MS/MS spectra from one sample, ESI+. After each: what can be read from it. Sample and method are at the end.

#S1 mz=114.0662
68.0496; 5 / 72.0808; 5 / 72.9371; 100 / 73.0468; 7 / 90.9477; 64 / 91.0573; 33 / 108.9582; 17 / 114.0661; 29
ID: Ion formula C4H8N3O+; adduct and structure open. This scan alone may not settle the call. Some main peaks are unassigned, so the spectrum may be mixed. Eluted at 4.3 min.

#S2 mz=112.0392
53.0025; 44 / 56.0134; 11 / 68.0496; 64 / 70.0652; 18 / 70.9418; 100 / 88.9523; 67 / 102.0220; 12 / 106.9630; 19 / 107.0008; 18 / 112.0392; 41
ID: C5H6NO2+; most likely C5H5NO2 as [M+H]+. No structure assigned. Eluted at 4.3 min.

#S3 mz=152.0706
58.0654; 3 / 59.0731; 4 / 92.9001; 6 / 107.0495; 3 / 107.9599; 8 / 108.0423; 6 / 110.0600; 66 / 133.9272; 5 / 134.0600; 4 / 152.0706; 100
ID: [M+H]+ of C8H9NO2, probably Acetaminophen, CC(=O)Nc1ccc(O)cc1. Confidence 0.71. Eluted at 4.3 min.
Annotated peaks: 152.0706 C8H10NO2+ precursor | 134.0600 C8H8NO+ loss of H2O | 110.0600 C6H8NO+ loss of C2H2O | 107.0495 C7H7O+ loss of CH3NO
Ranked candidates for C8H9NO2 [M+H]+: Acetaminophen, CC(=O)Nc1ccc(O)cc1 (71%) | none of these (29%)

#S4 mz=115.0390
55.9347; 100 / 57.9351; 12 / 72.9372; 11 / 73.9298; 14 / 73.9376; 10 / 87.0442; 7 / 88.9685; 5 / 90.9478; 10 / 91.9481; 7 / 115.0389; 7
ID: Ion formula C5H7O3+; adduct and structure open. This scan alone may not settle the call. Some main peaks are unassigned, so the spectrum may be mixed. Eluted at 4.3 min.

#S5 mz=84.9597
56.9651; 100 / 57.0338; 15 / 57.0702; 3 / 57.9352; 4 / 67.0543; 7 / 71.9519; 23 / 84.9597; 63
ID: Likely inorganic or metal-containing ion. Confidence 0.80. Eluted at 4.4 min.

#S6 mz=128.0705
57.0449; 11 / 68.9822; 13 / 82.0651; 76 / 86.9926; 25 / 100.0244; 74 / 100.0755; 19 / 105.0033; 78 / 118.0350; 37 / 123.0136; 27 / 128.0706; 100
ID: Tentative composition C6H10NO2+. Eluted at 4.4 min.

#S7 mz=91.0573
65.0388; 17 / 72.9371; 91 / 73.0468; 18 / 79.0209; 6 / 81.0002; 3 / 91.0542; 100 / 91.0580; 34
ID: Neutral losses: H2O to 73.0468. Eluted at 4.4 min.

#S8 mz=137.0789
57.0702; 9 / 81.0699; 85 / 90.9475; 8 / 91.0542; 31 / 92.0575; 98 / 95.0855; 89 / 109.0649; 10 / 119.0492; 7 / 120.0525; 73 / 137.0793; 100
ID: Ion formula C8H10NO+; adduct and structure open. What was isolated is the M+1 isotope of that ion. Eluted at 4.4 min.

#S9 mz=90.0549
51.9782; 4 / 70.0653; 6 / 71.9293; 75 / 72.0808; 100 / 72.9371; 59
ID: Tentative composition C3H8NO2+. Some main peaks are unassigned, so the spectrum may be mixed. Eluted at 4.4 min.

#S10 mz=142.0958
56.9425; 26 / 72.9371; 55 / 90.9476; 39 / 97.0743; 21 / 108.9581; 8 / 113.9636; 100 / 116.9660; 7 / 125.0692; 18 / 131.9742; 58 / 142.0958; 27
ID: Likely inorganic or metal-containing ion. Confidence 0.80. Eluted at 4.4 min.

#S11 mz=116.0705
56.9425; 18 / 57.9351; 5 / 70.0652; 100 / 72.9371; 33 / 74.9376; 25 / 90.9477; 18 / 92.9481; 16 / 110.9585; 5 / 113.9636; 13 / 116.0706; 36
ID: [M+H]+ of C5H9NO2, probably Proline, O=C(O)C1CCCN1. Eluted at 4.4 min.

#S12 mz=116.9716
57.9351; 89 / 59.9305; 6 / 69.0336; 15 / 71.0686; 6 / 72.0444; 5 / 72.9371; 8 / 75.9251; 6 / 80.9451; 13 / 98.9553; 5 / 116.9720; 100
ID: Likely inorganic or metal-containing ion. Confidence 0.80. Eluted at 4.4 min.

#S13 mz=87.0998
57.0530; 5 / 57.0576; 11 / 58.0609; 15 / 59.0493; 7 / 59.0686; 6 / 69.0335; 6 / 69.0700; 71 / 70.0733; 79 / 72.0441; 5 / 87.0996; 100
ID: Ion formula C5H12N+; adduct and structure open. What was isolated is the M+1 isotope of that ion. Eluted at 4.4 min.

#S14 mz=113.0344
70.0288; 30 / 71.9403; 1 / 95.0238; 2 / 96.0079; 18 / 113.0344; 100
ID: [M+H]+ of C4H4N2O2, probably Uracil, O=c1cc[nH]c(=O)[nH]1. Confidence 0.79. Eluted at 4.4 min.
Annotated peaks: 113.0344 C4H5N2O2+ precursor | 96.0079 C4H2NO2+ loss of NH3 | 95.0238 C4H3N2O+ loss of H2O | 70.0288 C3H4NO+ loss of HNCO
Ranked candidates for C4H4N2O2 [M+H]+: Uracil, O=c1cc[nH]c(=O)[nH]1 (79%) | none of these (21%)

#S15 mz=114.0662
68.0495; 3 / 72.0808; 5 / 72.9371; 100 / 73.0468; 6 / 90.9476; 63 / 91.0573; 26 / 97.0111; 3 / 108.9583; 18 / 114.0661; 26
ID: Ion formula C4H8N3O+; adduct and structure open. This scan alone may not settle the call. Some main peaks are unassigned, so the spectrum may be mixed. Eluted at 4.4 min.

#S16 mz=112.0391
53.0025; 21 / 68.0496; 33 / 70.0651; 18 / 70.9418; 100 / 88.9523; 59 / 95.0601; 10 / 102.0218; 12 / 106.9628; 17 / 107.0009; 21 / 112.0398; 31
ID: C5H6NO2+; most likely C5H5NO2 as [M+H]+. No structure assigned. Some main peaks are unassigned, so the spectrum may be mixed. Eluted at 4.4 min.

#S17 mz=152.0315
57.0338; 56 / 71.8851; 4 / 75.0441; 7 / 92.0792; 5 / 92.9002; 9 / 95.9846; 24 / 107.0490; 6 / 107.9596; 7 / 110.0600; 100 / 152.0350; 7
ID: Ion formula C5H7NNaO3+; adduct and structure open. This ion alone may not settle the call. Eluted at 4.4 min.

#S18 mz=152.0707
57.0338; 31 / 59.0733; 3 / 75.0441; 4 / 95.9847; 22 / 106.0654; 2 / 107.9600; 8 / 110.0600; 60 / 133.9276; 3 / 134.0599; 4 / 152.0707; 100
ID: Tentatively Acetaminophen, CC(=O)Nc1ccc(O)cc1 (C8H9NO2, [M+H]+). Confidence 0.52. Eluted at 4.5 min.
Annotated peaks: 152.0707 C8H10NO2+ precursor | 134.0599 C8H8NO+ loss of H2O | 110.0600 C6H8NO+ loss of C2H2O | 75.0441 C3H7O2+ loss of C5H3N | 57.0338 C3H5O+ loss of C5H5NO
Ranked candidates for C8H9NO2 [M+H]+: Acetaminophen, CC(=O)Nc1ccc(O)cc1 (52%) | 2-Acetamidophenol, CC(=O)Nc1ccccc1O (4%) | none of these (44%)

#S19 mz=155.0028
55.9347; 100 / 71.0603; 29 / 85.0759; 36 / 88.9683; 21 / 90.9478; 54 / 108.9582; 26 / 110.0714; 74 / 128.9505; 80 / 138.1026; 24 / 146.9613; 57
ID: Likely inorganic or metal-containing ion. Confidence 0.80. Eluted at 4.5 min.

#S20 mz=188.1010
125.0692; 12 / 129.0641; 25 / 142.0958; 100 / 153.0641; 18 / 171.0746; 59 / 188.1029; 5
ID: Neutral losses: NH3 to 171.0746, H2O + NH3 to 153.0641, CH2O2 to 142.0958. Eluted at 4.5 min.

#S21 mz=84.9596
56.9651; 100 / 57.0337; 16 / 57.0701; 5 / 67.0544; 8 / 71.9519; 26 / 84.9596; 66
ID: Likely inorganic or metal-containing ion. Confidence 0.80. Eluted at 4.5 min.

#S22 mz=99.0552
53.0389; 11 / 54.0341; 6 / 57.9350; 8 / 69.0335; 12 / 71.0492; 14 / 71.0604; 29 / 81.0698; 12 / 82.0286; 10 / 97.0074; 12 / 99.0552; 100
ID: Ion formula C4H7N2O+; adduct and structure open. Eluted at 4.5 min.

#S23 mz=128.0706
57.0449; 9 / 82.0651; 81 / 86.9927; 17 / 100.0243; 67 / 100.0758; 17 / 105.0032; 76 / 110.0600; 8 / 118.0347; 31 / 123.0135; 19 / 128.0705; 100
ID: Tentative composition C6H10NO2+. Eluted at 4.5 min.

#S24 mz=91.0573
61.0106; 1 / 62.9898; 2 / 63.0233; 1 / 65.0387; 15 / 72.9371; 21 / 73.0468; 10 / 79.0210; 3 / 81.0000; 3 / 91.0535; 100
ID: Neutral losses: H2O to 73.0468. Eluted at 4.5 min.

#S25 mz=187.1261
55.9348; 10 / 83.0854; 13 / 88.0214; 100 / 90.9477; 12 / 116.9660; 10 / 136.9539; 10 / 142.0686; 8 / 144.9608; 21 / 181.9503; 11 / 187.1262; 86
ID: Tentatively 3-cyclohexyl-1,1-dimethylthiourea, CN(C)C(=S)NC1CCCCC1 (C9H18N2S, [M+H]+). This scan alone may not settle the call. Confidence 0.69. Eluted at 4.5 min.
Annotated peaks: 187.1262 C9H19N2S+ precursor | 142.0686 C7H12NS+ loss of C2H7N | 88.0214 C3H6NS+ loss of C6H13N | 83.0854 C6H11+
Ranked candidates for C9H18N2S [M+H]+: 3-cyclohexyl-1,1-dimethylthiourea, CN(C)C(=S)NC1CCCCC1 (69%) | none of these (31%)

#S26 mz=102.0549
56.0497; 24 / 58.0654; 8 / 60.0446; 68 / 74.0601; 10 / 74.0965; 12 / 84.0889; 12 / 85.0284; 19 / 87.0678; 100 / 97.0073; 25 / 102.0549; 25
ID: Ion formula C4H8NO2+; adduct and structure open. Eluted at 4.5 min.

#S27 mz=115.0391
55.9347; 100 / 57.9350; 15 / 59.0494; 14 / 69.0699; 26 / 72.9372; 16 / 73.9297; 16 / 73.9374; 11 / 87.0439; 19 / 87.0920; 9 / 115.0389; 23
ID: C5H7O3+; most likely C5H6O3 as [M+H]+. No structure assigned. Some main peaks are unassigned, so the spectrum may be mixed. Eluted at 4.5 min.

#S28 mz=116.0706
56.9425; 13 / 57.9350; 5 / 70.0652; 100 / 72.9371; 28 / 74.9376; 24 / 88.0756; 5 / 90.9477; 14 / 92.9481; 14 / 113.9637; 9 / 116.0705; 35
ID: [M+H]+ of C5H9NO2, probably Proline, O=C(O)C1CCCN1. Confidence 0.82. Eluted at 4.5 min.
Annotated peaks: 116.0705 C5H10NO2+ precursor | 88.0756 C4H10NO+ loss of CO | 70.0652 C4H8N+ pyrrolinium (proline/pyrrolidine immonium)
Ranked candidates for C5H9NO2 [M+H]+: Proline, O=C(O)C1CCCN1 (82%) | none of these (18%)

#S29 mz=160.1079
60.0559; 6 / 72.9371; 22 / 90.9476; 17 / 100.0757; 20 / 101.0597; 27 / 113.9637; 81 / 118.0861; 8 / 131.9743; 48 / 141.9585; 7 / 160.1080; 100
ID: C6H14N3O2+; most likely C6H13N3O2 as [M+H]+. No structure assigned. Some main peaks are unassigned, so the spectrum may be mixed. Eluted at 4.6 min.

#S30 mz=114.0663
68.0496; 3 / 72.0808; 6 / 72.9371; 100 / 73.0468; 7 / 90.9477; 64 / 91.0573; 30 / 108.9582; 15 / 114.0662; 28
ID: Ion formula C4H8N3O+; adduct and structure open. This scan alone may not settle the call. Some main peaks are unassigned, so the spectrum may be mixed. Eluted at 4.6 min.

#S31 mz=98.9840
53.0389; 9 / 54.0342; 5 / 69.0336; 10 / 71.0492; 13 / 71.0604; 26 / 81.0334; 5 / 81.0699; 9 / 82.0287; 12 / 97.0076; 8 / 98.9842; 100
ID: Unknown. Eluted at 4.6 min.

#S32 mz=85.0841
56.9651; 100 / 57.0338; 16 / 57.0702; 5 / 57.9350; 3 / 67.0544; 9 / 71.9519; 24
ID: Ion formula C5H10N+; adduct and structure open. What was isolated is the M+1 isotope of that ion. Eluted at 4.6 min.

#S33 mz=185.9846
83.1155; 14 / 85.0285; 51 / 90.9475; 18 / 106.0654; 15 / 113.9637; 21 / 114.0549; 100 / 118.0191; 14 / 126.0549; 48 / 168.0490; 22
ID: Unknown. Eluted at 4.6 min.

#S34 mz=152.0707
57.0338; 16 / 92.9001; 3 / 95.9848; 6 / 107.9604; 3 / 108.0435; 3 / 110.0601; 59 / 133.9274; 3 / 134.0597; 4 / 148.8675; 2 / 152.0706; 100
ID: Tentatively Acetaminophen, CC(=O)Nc1ccc(O)cc1 (C8H9NO2, [M+H]+). Confidence 0.52. Eluted at 4.6 min.
Annotated peaks: 152.0706 C8H10NO2+ precursor | 134.0597 C8H8NO+ loss of H2O | 110.0601 C6H8NO+ loss of C2H2O | 108.0435 C6H6NO+ loss of C2H4O | 57.0338 C3H5O+ loss of C5H5NO
Ranked candidates for C8H9NO2 [M+H]+: Acetaminophen, CC(=O)Nc1ccc(O)cc1 (52%) | 2-Acetamidophenol, CC(=O)Nc1ccccc1O (4%) | none of these (44%)

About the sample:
Organism or sample type: Homo sapiens
Preparation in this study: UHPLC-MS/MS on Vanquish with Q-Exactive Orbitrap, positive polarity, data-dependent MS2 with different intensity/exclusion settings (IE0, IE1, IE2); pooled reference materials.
Material: serum
Method: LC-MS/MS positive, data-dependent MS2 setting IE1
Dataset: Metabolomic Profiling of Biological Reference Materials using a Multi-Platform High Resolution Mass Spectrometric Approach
